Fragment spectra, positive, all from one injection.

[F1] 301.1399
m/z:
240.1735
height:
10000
Composition C16H22NaO4+; not identified further. Another ion of the same compound would help confirm this. Elutes at 408 s.

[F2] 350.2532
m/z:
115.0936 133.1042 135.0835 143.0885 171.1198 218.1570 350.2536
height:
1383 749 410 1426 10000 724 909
Ranked ion formulas (unconfirmed): C21H36NOS+, score 0.50. Elutes at 409 s.

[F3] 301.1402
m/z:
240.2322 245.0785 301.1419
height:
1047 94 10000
Composition C16H22NaO4+; not identified further. Another ion of the same compound would help confirm this. Elutes at 416 s.

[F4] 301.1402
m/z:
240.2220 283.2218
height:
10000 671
Composition C16H22NaO4+; not identified further. Another ion of the same compound would help confirm this. Elutes at 417 s.

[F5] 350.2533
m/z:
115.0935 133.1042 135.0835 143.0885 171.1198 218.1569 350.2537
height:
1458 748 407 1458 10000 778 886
Ranked ion formulas (unconfirmed): C21H36NOS+, score 0.45. Elutes at 420 s.

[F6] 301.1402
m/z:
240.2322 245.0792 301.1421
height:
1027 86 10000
Composition C16H22NaO4+; not identified further. Another ion of the same compound would help confirm this. Elutes at 425 s.

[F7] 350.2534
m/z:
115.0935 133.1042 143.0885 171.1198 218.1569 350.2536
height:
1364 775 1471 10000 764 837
Ranked ion formulas (unconfirmed): C21H36NOS+, score 0.46. Elutes at 429 s.

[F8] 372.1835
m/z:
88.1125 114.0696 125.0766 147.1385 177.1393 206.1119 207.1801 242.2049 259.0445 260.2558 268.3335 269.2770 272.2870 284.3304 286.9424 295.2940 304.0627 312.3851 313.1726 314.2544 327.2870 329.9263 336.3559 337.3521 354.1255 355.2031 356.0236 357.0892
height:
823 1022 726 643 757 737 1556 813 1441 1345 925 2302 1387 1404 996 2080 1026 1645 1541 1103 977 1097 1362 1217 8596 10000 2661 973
By mass alone: 147.1385 C8H19O2+, 88.1125 C5H14N+. Elutes at 431 s.

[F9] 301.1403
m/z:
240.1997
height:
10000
Composition C16H22NaO4+; not identified further. Another ion of the same compound would help confirm this. Elutes at 435 s.

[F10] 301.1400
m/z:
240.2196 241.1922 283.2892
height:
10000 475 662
Composition C16H22NaO4+; not identified further. Another ion of the same compound would help confirm this. Elutes at 444 s.

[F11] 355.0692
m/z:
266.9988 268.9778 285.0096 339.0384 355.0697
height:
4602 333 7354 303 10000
Reads as siloxane background ion. Confidence 0.95. Elutes at 446 s.

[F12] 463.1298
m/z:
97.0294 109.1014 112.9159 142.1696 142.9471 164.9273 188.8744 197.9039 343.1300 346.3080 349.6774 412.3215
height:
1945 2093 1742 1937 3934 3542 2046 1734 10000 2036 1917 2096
By mass alone: 109.1014 C8H13+, 97.0294 C5H5O2+. Elutes at 451 s.

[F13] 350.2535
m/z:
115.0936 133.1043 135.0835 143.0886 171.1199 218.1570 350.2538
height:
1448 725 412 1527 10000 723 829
Ranked ion formulas (unconfirmed): C21H36NOS+, score 0.41. Elutes at 454 s.

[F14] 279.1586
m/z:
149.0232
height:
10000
Likely formula C16H22O4 ([M+H]+, ion C16H23O4+). Likely class: Benzene and substituted derivatives. Confidence 0.84. Elutes at 456 s.
Peak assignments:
- 149.0232 = C8H5O3+
Chance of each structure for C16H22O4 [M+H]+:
- Dibutyl phthalate, CCCCOC(=O)c1ccccc1C(=O)OCCCC: 26%
- Diisobutyl phthalate, CC(C)COC(=O)c1ccccc1C(=O)OCC(C)C: 5%
- Octyl hydrogen phthalate, CCCCCCCCOC(=O)c1ccccc1C(=O)O: 5%
- other: 64%

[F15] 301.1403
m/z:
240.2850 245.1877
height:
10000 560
Best ion formula, uncertain: C16H22NaO4+. This scan alone may not settle the call. Elutes at 457 s.

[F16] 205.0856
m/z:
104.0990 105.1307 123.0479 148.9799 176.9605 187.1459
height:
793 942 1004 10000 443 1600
Best ion formula, uncertain: C12H13O3+. This scan alone may not settle the call. Some main peaks are unassigned, so the spectrum may be mixed. Elutes at 458 s.

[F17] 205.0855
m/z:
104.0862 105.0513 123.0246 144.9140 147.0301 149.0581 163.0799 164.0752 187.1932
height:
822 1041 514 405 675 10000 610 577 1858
Best ion formula, uncertain: C12H13O3+. This scan alone may not settle the call. Some main peaks are unassigned, so the spectrum may be mixed. Elutes at 466 s.

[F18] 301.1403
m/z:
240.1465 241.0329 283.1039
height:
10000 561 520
Best ion formula, uncertain: C16H22NaO4+. This scan alone may not settle the call. Elutes at 470 s.

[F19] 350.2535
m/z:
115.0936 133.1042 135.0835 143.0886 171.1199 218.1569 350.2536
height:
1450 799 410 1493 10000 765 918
Ranked ion formulas (unconfirmed): C21H36NOS+, score 0.45. Elutes at 471 s.

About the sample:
Acquired on: LTQ Velos ETD
Method: LC-MS/MS lipidomics, positive mode
Run type: blank
Study: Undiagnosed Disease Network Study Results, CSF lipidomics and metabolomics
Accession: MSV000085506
